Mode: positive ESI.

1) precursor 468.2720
81.0698: 92 = C6H9+ / 91.0538: 41 = C7H7+ / 95.0855: 115 = C7H11+ / 109.1010: 84 = C8H13+ / 133.1014: 41 = C10H13+ /
309.2423: 999 = C19H33O3+ / 450.2621: 236 = C21H41NO7P+ (loss of H2O)
ID: A weak lead: LPE 16:1;O, C21H42NO8P, [M+H]+. RT 565 s.

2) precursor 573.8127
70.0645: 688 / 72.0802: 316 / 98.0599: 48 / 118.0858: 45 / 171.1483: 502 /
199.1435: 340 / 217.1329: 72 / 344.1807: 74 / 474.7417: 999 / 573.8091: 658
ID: Small ions: 72.0802 C4H10N+, 70.0645 C4H8N+. Commonly read as 70.0645 (proline immonium), though other structures fit. RT 468 s.

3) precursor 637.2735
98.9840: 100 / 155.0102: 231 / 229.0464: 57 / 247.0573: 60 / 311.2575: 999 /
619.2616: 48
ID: Ranked ion formulas (unconfirmed): C29H46KN2O11+ (100% of fragment height). RT 648 s.

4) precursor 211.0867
115.0542: 40 = C9H7+ (loss of C4H4N2O) / 167.0611: 117 / 169.0760: 683 = C11H9N2+ (loss of C2H2O) / 185.0713: 48 = C11H9N2O+ (loss of C2H2) / 193.0760: 549 = C13H9N2+ (loss of H2O) /
211.0865: 999 = C13H11N2O+ precursor
ID: [M+H]+ of C13H10N2O, probably 1-acetyl beta carboline, CC(=O)c1nccc2c1[nH]c1ccccc12. RT 515 s.
Chance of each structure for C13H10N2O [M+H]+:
  74% 1-acetyl beta carboline, CC(=O)c1nccc2c1[nH]c1ccccc12
  5% 1-(3H-benzo[e]benzimidazol-2-yl)ethanone, CC(=O)c1nc2c(ccc3ccccc32)[nH]1
  21% not listed

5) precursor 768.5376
376.2598: 999 / 393.2859: 367 = C21H37N4O3+ / 398.2420: 568 = C23H32N3O3+ / 582.8594: 58
ID: Tentative composition C42H70N7O6+. Another ion of the same compound would help confirm this. RT 630 s.

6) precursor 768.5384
376.2595: 999 = C21H34N3O3+ / 393.2866: 331 / 398.2409: 517
ID: [2M+NH4]+ of C21H33N3O3; best candidate, uncertain: CC(C)(C)C(=O)Nc1cc(NC(=O)C(C)(C)C)cc(NC(=O)C(C)(C)C)c1. Another ion of the same compound would help confirm this. RT 627 s.

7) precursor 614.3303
122.0600: 214 = C7H8NO+ / 152.0700: 145 = C8H10NO2+ / 188.0914: 501 = C8H14NO4+ / 220.0364: 111 = C7H11NO5P+ / 311.2577: 999 = C19H35O3+ /
452.2776: 82 = C21H43NO7P+ / 530.2869: 148 = C26H45NO8P+ (loss of CH8O4) / 578.3070: 192 = C27H49NO10P+ (loss of 2 H2O) / 596.3180: 195 = C27H51NO11P+ (loss of H2O) / 614.3281: 496 = C27H53NO12P+ precursor
ID: Likely formula C27H52NO12P ([M+H]+, ion C27H53NO12P+). Likely class: Glycerophospholipids. A better scan would help confirm this. RT 690 s.
Chance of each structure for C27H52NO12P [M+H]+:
  10% CCCCCCC=CCCCCCCCC(=O)OCC(O)COP(=O)(O)OCCNCC1(O)OCC(O)C(O)C1O (in silico)
  5% CCCCCCC=CCCCCCCCC(=O)OC(CO)COP(=O)(O)OCCNCC1(O)OCC(O)C(O)C1O (in silico)
  85% not listed

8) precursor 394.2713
209.1282: 85 = C11H17N2O2+ / 275.1747: 55 = C16H23N2O2+ / 292.2015: 126 = C16H26N3O2+ / 302.1854: 181 / 376.2587: 999 = C21H34N3O3+ (loss of H2O)
ID: Likely formula C21H35N3O4 ([M+H]+, ion C21H36N3O4+). RT 632 s.
Chance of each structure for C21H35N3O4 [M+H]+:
  10% CC(C)(C)C(=O)NCC1OC(Cc2cc(CN3CCCCC3)on2)CCC1O (in silico)
  90% not listed

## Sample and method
Organism or sample type: Halomonas
Mass spectrometer: impact II
Preparation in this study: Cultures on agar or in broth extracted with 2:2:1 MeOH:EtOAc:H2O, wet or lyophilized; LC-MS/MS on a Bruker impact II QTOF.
Medium: broth
Strain: McH1-25
Extract: Lyophilized
Dataset: Bacterial Isolates from Scleractinia Coral
